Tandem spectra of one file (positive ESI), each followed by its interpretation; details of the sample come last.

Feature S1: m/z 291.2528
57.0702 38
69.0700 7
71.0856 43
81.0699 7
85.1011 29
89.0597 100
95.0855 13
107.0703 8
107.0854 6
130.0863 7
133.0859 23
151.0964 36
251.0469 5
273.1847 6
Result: [M+H]+ of C16H34O4; a weak lead is 2-[2-(2-decoxyethoxy)ethoxy]ethanol, CCCCCCCCCCOCCOCCOCCO or something close to it. Elutes at 6.5 min.
Annotated peaks: 57.0702 C4H9+; 69.0700 C5H9+; 71.0856 C5H11+; 81.0699 C6H9+; 85.1011 C6H13+; 95.0855 C7H11+; 107.0703 C4H11O3+; 107.0854 C8H11+; 151.0964 C6H15O4+
Structure candidates for C16H34O4 [M+H]+, most likely first: 0.69 2-[2-(2-decoxyethoxy)ethoxy]ethanol, CCCCCCCCCCOCCOCCOCCO; 0.31 other

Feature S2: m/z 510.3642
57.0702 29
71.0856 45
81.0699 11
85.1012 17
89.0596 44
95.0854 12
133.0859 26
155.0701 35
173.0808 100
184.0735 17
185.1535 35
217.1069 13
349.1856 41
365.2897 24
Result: Small ions: 173.0808 C8H13O4+, 155.0701 C8H11O3+, 133.0859 C6H13O3+, 95.0854 C7H11+, 89.0596 C4H9O2+, 85.1012 C6H13+, 81.0699 C6H9+, 71.0856 C5H11+, 57.0702 C4H9+. Possible markers: 133.0859 (polyethylene glycol unit), 89.0596 (polyethylene glycol unit). Tentative formulas, best first: C25H52NO9+ 0.41. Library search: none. Elutes at 6.6 min.

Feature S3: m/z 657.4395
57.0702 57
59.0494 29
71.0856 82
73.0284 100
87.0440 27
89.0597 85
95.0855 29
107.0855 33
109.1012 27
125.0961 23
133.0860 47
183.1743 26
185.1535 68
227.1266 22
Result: Tentative formulas, best first: C32H65O13+ 0.53. The first would be C32H64O13 as [M+H]+. Assuming C32H65O13+: fragment formulas: 185.1535 C11H21O2+, 183.1743 C12H23O+, 133.0860 C6H13O3+, 125.0961 C8H13O+, 109.1012 C8H13+, 107.0855 C8H11+, 95.0855 C7H11+, 89.0597 C4H9O2+, 87.0440 C4H7O2+, 73.0284 C3H5O2+, 71.0856 C5H11+, 59.0494 C3H7O+, 57.0702 C4H9+. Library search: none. Elutes at 6.6 min.

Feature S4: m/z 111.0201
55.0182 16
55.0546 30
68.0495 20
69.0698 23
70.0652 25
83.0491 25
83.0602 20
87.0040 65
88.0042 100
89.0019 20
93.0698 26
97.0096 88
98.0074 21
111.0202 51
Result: Small ions: 55.0182 C3H3O+. No confident formula. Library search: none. Elutes at 6.5 min.

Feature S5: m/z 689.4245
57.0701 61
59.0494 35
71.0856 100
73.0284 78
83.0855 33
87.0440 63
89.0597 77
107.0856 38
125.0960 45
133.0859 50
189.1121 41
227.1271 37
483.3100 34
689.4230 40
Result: Tentative formulas, best first: C39H61O10+ 0.57. The first would be C39H60O10 as [M+H]+. Assuming C39H61O10+: fragment formulas: 483.3100 C30H43O5+, 227.1271 C12H19O4+, 189.1121 C9H17O4+, 125.0960 C8H13O+, 107.0856 C8H11+, 87.0440 C4H7O2+, 83.0855 C6H11+, 73.0284 C3H5O2+, 71.0856 C5H11+, 59.0494 C3H7O+, 57.0701 C4H9+. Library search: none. Elutes at 6.6 min.

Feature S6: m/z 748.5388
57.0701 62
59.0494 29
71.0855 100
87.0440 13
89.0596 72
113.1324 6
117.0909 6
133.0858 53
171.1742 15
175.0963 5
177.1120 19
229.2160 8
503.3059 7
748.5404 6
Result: [M+NH4]+ of C36H74O14; a weak lead is CCCCCCCCCCOCCOCCOCCOCCOCCOCCOCCOCCOCCOCCOCCOCCOCCO or something close to it. Class: Organooxygen compounds. Elutes at 6.4 min.
Annotated peaks: 57.0701 C4H9+; 59.0494 C3H7O+; 71.0855 C5H11+; 87.0440 C4H7O2+; 89.0596 C4H9O2+; 113.1324 C8H17+; 117.0909 C6H13O2+; 133.0858 C6H13O3+; 171.1742 C11H23O+; 175.0963 C8H15O4+; 177.1120 C8H17O4+; 229.2160 C14H29O2+; 503.3059 C22H47O12+; 748.5404 C36H78NO14+ precursor
Structure candidates for C36H74O14 [M+NH4]+, most likely first: 0.56 CCCCCCCCCCOCCOCCOCCOCCOCCOCCOCCOCCOCCOCCOCCOCCOCCO; 0.44 other

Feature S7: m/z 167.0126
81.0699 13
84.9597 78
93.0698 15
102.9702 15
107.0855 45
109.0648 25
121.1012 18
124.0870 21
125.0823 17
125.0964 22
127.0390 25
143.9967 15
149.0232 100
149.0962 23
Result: Reads as calcium adduct ion (CaC5H7N2O2+). A better scan would help confirm this. Elutes at 6.6 min.

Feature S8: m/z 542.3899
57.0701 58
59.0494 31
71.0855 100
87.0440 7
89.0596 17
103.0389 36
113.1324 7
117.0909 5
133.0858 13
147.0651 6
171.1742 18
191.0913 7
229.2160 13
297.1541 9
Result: Ion C26H56NO10+, likely [M+NH4]+ of C26H52O10; structure open. A better scan would help confirm this. Elutes at 6.5 min.
Annotated peaks: 57.0701 C4H9+; 59.0494 C3H7O+; 71.0855 C5H11+; 87.0440 C4H7O2+; 89.0596 C4H9O2+; 103.0389 C4H7O3+; 113.1324 C8H17+; 117.0909 C6H13O2+; 133.0858 C6H13O3+; 147.0651 C6H11O4+; 171.1742 C11H23O+; 191.0913 C8H15O5+; 229.2160 C14H29O2+; 297.1541 C12H25O8+
Structure candidates for C26H52O10 [M+NH4]+, most likely first: 0.46 CCCCCCCCCCOCCOCCOCCOCCOCCOCCOCCOCC(=O)O; 0.54 other

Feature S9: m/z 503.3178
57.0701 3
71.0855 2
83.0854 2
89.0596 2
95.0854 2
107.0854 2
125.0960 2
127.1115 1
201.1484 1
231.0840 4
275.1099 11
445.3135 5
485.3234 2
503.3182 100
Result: Best ion formula, uncertain: C24H48NaO9+. Another ion of the same compound would help confirm this. Elutes at 6.5 min.
Annotated peaks: 57.0701 C4H9+; 71.0855 C5H11+; 83.0854 C6H11+; 89.0596 C4H9O2+; 95.0854 C7H11+; 107.0854 C8H11+; 125.0960 C8H13O+; 127.1115 C8H15O+; 201.1484 C11H21O3+; 231.0840 C8H16NaO6+; 275.1099 C10H20NaO7+; 445.3135 C22H46NaO7+; 503.3182 C24H48NaO9+ precursor

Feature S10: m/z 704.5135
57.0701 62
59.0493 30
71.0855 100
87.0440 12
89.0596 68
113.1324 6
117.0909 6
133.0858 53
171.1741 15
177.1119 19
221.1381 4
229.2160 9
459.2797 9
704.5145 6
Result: Ion C34H74NO13+, likely [M+NH4]+ of C34H70O13; structure open. Elutes at 6.4 min.
Annotated peaks: 57.0701 C4H9+; 59.0493 C3H7O+; 71.0855 C5H11+; 87.0440 C4H7O2+; 89.0596 C4H9O2+; 113.1324 C8H17+; 117.0909 C6H13O2+; 133.0858 C6H13O3+; 171.1741 C11H23O+; 177.1119 C8H17O4+; 221.1381 C10H21O5+; 229.2160 C14H29O2+; 459.2797 C20H43O11+; 704.5145 C34H74NO13+ precursor
Structure candidates for C34H70O13 [M+NH4]+, most likely first: 0.21 CCCCCCCCOCC(C)OCC(C)OCCOCCOCCOCCOCCOCCOCCOCCOCCOCCO (in silico); 0.79 other

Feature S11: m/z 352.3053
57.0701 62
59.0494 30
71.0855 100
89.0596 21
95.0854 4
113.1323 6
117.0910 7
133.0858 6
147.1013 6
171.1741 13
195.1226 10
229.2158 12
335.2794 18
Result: Ion C18H42NO5+, likely [M+NH4]+ of C18H38O5; structure open. Elutes at 6.5 min.
Annotated peaks: 57.0701 C4H9+; 59.0494 C3H7O+; 71.0855 C5H11+; 95.0854 C7H11+; 113.1323 C8H17+; 117.0910 C6H13O2+; 147.1013 C7H15O3+; 171.1741 C11H23O+; 195.1226 C8H19O5+; 335.2794 C18H39O5+
Structure candidates for C18H38O5 [M+NH4]+, most likely first: 0.09 2-[2-[2-(2-decoxyethoxy)ethoxy]ethoxy]ethanol, CCCCCCCCCCOCCOCCOCCOCCO; 0.05 CCCCCCCCOCC(C)OCC(C)OCCOCCO (in silico); 0.03 CCCCC(CC)COCC(C)OCC(C)OCCOCCO (in silico); 0.83 other

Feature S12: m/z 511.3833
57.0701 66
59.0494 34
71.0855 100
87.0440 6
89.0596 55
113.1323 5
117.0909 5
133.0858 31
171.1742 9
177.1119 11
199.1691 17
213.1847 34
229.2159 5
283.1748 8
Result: [M+H]+ of C26H54O9; a weak lead is CCCCCCCCCCOCCOCCOCCOCCOCCOCCOCCOCCO or something close to it. Elutes at 6.5 min.
Annotated peaks: 57.0701 C4H9+; 59.0494 C3H7O+; 71.0855 C5H11+; 87.0440 C4H7O2+; 89.0596 C4H9O2+; 113.1323 C8H17+; 117.0909 C6H13O2+; 133.0858 C6H13O3+; 171.1742 C11H23O+; 177.1119 C8H17O4+; 199.1691 C12H23O2+; 213.1847 C13H25O2+; 229.2159 C14H29O2+; 283.1748 C12H27O7+

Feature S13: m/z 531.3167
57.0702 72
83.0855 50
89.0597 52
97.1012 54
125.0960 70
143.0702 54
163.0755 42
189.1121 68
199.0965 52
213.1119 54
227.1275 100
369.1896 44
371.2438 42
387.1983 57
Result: Best ion formula, uncertain: C27H47O10+. Elutes at 6.6 min.
Annotated peaks: 57.0702 C4H9+; 83.0855 C6H11+; 89.0597 C4H9O2+; 97.1012 C7H13+; 125.0960 C8H13O+; 143.0702 C7H11O3+; 163.0755 C10H11O2+; 189.1121 C9H17O4+; 199.0965 C10H15O4+; 213.1119 C11H17O4+; 227.1275 C12H19O4+; 369.1896 C19H29O7+

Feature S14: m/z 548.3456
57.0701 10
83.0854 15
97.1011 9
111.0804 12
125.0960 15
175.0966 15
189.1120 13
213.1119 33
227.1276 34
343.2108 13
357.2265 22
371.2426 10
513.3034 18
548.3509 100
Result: Small ions: 125.0960 C8H13O+, 111.0804 C7H11O+, 97.1011 C7H13+, 83.0854 C6H11+, 57.0701 C4H9+. No confident formula. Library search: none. Elutes at 6.6 min.

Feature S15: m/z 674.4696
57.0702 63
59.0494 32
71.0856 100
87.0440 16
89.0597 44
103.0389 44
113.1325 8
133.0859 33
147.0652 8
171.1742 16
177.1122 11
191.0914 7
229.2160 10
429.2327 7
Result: Small ions: 171.1742 C11H23O+, 147.0652 C6H11O4+, 133.0859 C6H13O3+, 113.1325 C8H17+, 103.0389 C4H7O3+, 89.0597 C4H9O2+, 87.0440 C4H7O2+, 71.0856 C5H11+, 59.0494 C3H7O+, 57.0702 C4H9+. Possible markers: 133.0859 (polyethylene glycol unit), 89.0597 (polyethylene glycol unit). No confident formula. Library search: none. Elutes at 6.5 min.

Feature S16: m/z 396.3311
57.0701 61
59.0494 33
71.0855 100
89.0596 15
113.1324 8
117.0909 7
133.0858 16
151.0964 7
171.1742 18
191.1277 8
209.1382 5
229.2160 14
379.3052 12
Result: Ion C20H46NO6+, likely [M+NH4]+ of C20H42O6; structure open. Elutes at 6.4 min.
Annotated peaks: 57.0701 C4H9+; 59.0494 C3H7O+; 71.0855 C5H11+; 89.0596 C4H9O2+; 113.1324 C8H17+; 117.0909 C6H13O2+; 133.0858 C6H13O3+; 151.0964 C6H15O4+; 171.1742 C11H23O+; 191.1277 C9H19O4+; 209.1382 C9H21O5+; 379.3052 C20H43O6+
Structure candidates for C20H42O6 [M+NH4]+, most likely first: 0.07 CCCCCCCCOCC(C)OCC(C)OCCOCCOCCO (in silico); 0.04 CCCCC(CC)COCC(C)OCC(C)OCCOCCOCCO (in silico); 0.89 other

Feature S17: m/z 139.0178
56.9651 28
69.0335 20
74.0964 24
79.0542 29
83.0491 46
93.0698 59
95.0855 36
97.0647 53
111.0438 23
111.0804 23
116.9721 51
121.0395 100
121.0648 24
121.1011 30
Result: No confident formula. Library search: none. Elutes at 6.3 min.

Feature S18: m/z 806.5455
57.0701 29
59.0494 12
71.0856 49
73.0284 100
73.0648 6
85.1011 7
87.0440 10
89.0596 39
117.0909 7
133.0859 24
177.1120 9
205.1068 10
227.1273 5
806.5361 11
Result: Small ions: 133.0859 C6H13O3+, 117.0909 C6H13O2+, 89.0596 C4H9O2+, 87.0440 C4H7O2+, 85.1011 C6H13+, 73.0648 C4H9O+, 73.0284 C3H5O2+, 71.0856 C5H11+, 59.0494 C3H7O+, 57.0701 C4H9+. Possible markers: 133.0859 (polyethylene glycol unit), 89.0596 (polyethylene glycol unit). No confident formula. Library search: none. Elutes at 6.6 min.

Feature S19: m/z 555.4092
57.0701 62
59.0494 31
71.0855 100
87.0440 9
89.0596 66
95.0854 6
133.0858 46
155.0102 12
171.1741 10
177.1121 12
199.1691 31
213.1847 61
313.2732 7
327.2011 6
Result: Best ion formula, uncertain: C28H59O10+. Elutes at 6.5 min.
Annotated peaks: 57.0701 C4H9+; 59.0494 C3H7O+; 71.0855 C5H11+; 87.0440 C4H7O2+; 89.0596 C4H9O2+; 95.0854 C7H11+; 133.0858 C6H13O3+; 171.1741 C11H23O+; 177.1121 C8H17O4+; 199.1691 C12H23O2+; 213.1847 C13H25O2+; 327.2011 C14H31O8+
Structure candidates for C28H58O10 [M+H]+, most likely first: 0.18 CCCCCCCCCCOCCOCCOCCOCCOCCOCCOCCOCCOCCO; 0.05 CCCCCCCCOCC(C)OCC(C)OCCOCCOCCOCCOCCOCCOCCO (in silico); 0.77 other

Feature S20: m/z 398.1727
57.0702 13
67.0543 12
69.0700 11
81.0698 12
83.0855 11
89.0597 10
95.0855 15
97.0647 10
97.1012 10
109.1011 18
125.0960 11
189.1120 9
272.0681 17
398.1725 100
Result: Ion C24H25NNaO3+, likely [M+Na]+ of C24H25NO3; structure open. Another ion of the same compound would help confirm this. Elutes at 6.6 min.
Annotated peaks: 57.0702 C4H9+; 67.0543 C5H7+; 69.0700 C5H9+; 81.0698 C6H9+; 83.0855 C6H11+; 95.0855 C7H11+; 97.0647 C6H9O+; 97.1012 C7H13+; 109.1011 C8H13+; 125.0960 C8H13O+; 272.0681 C16H11NNaO2+; 398.1725 C24H25NNaO3+ precursor

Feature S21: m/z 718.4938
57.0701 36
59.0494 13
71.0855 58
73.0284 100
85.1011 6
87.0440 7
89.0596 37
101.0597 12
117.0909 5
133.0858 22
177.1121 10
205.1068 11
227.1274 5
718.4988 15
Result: Small ions: 133.0858 C6H13O3+, 117.0909 C6H13O2+, 101.0597 C5H9O2+, 89.0596 C4H9O2+, 87.0440 C4H7O2+, 85.1011 C6H13+, 73.0284 C3H5O2+, 71.0855 C5H11+, 59.0494 C3H7O+, 57.0701 C4H9+. Possible markers: 133.0858 (polyethylene glycol unit), 89.0596 (polyethylene glycol unit). Tentative formulas, best first: C34H72NO14+ 0.29. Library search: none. Elutes at 6.6 min.

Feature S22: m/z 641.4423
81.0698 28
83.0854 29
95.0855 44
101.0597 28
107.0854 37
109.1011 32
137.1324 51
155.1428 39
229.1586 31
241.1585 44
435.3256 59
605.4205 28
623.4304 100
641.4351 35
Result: Mass differences fit H2O to 623.4304, 2 H2O to 605.4205. Tentative formulas, best first: C39H61O7+ 0.72; C40H57N4O3+ 0.18. The first would be C39H60O7 as [M+H]+. Assuming C39H61O7+: assigned ions: 623.4304 C39H59O6+, 605.4205 C39H57O5+, 435.3256 C30H43O2+, 241.1585 C17H21O+, 229.1586 C16H21O+, 155.1428 C10H19O+, 137.1324 C10H17+, 109.1011 C8H13+, 107.0854 C8H11+, 101.0597 C5H9O2+, 95.0855 C7H11+, 83.0854 C6H11+, 81.0698 C6H9+. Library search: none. Elutes at 6.6 min.

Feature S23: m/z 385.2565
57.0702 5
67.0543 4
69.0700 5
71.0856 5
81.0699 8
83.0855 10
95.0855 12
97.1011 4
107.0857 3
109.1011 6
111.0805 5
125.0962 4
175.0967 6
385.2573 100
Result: Small ions: 125.0962 C8H13O+, 111.0805 C7H11O+, 109.1011 C8H13+, 107.0857 C8H11+, 97.1011 C7H13+, 95.0855 C7H11+, 83.0855 C6H11+, 81.0699 C6H9+, 71.0856 C5H11+, 69.0700 C5H9+, 67.0543 C5H7+, 57.0702 C4H9+. No confident formula. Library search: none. Elutes at 6.6 min.

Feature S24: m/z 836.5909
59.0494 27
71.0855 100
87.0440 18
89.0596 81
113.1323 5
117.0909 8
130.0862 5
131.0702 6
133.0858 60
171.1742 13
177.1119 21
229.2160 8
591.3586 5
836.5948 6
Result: [M+NH4]+ of C40H82O16; a weak lead is CCCCCCCCCCOCCOCCOCCOCCOCCOCCOCCOCCOCCOCCOCCOCCOCCOCCOCCO or something close to it. Elutes at 6.4 min.
Annotated peaks: 59.0494 C3H7O+; 71.0855 C5H11+; 87.0440 C4H7O2+; 89.0596 C4H9O2+; 113.1323 C8H17+; 117.0909 C6H13O2+; 131.0702 C6H11O3+; 133.0858 C6H13O3+; 171.1742 C11H23O+; 177.1119 C8H17O4+; 229.2160 C14H29O2+; 591.3586 C26H55O14+; 836.5948 C40H86NO16+ precursor
Structure candidates for C40H82O16 [M+NH4]+, most likely first: 0.29 CCCCCCCCCCOCCOCCOCCOCCOCCOCCOCCOCCOCCOCCOCCOCCOCCOCCOCCO; 0.71 other

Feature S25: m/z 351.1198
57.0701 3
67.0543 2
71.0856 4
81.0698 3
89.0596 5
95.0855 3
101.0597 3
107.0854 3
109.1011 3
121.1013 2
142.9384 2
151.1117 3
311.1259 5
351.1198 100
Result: Tentatively 2-(2-benzoyloxyethoxy)ethyl 4-methylbenzoate, Cc1ccc(C(=O)OCCOCCOC(=O)c2ccccc2)cc1 (C19H20O5, [M+Na]+). Another ion of the same compound would help confirm this. Elutes at 6.3 min.
Annotated peaks: 57.0701 C4H9+; 67.0543 C5H7+; 71.0856 C5H11+; 81.0698 C6H9+; 95.0855 C7H11+; 101.0597 C5H9O2+; 107.0854 C8H11+; 109.1011 C8H13+; 121.1013 C9H13+; 151.1117 C10H15O+; 351.1198 C19H20NaO5+ precursor

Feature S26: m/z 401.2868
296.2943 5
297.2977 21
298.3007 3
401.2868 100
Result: Composition C20H42NaO6+; not identified further. Another ion of the same compound would help confirm this. Elutes at 6.4 min.

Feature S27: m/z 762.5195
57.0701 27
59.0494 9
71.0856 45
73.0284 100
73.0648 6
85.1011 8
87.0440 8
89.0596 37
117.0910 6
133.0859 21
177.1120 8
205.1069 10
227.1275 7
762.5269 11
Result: Small ions: 133.0859 C6H13O3+, 117.0910 C6H13O2+, 89.0596 C4H9O2+, 87.0440 C4H7O2+, 85.1011 C6H13+, 73.0648 C4H9O+, 73.0284 C3H5O2+, 71.0856 C5H11+, 59.0494 C3H7O+, 57.0701 C4H9+. Possible markers: 133.0859 (polyethylene glycol unit), 89.0596 (polyethylene glycol unit). No confident formula. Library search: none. Elutes at 6.6 min.

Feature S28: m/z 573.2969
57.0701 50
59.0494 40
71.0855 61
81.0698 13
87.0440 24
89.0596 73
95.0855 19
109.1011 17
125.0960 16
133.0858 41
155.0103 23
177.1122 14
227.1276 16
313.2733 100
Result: Small ions: 133.0858 C6H13O3+, 125.0960 C8H13O+, 109.1011 C8H13+, 95.0855 C7H11+, 89.0596 C4H9O2+, 87.0440 C4H7O2+, 81.0698 C6H9+, 71.0855 C5H11+, 59.0494 C3H7O+, 57.0701 C4H9+. Possible markers: 133.0858 (polyethylene glycol unit), 89.0596 (polyethylene glycol unit). Tentative formulas, best first: C32H46O7P+ 0.41. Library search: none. Elutes at 6.4 min.

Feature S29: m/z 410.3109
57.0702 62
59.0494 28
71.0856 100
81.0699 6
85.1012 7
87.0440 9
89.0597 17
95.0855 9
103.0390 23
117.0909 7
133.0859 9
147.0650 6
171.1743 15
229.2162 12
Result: Ion C20H44NO7+, likely [M+NH4]+ of C20H40O7; structure open. Elutes at 6.5 min.
Annotated peaks: 57.0702 C4H9+; 59.0494 C3H7O+; 71.0856 C5H11+; 81.0699 C6H9+; 85.1012 C6H13+; 87.0440 C4H7O2+; 89.0597 C4H9O2+; 95.0855 C7H11+; 103.0390 C4H7O3+; 117.0909 C6H13O2+; 133.0859 C6H13O3+; 147.0650 C6H11O4+; 171.1743 C11H23O+; 229.2162 C14H29O2+

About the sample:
Source given for the study: built environment
MS platform: Q Exactive
Method: C18 positive ESI Q Exactive Plus
Material: metal surface swab
Extract: 50% ethanol
Surface location: building_door_handle
Setting: office building
Title: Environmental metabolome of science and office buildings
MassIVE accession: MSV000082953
